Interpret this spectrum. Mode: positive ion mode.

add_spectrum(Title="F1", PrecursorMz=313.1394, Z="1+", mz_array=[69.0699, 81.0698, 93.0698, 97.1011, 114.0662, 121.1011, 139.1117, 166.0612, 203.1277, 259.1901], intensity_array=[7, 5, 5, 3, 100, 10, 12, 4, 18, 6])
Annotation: The ion is C14H21N2O6+. This scan alone may not settle the call. RT 222 s.

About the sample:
Sample origin: Mus musculus
Acquired on: Q Exactive
Study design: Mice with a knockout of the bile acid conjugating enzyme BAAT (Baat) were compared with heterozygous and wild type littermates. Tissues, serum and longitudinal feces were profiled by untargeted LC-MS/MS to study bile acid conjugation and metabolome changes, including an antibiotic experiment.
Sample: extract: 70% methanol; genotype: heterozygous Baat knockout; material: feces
Data set: BAAT knockout mouse metabolome
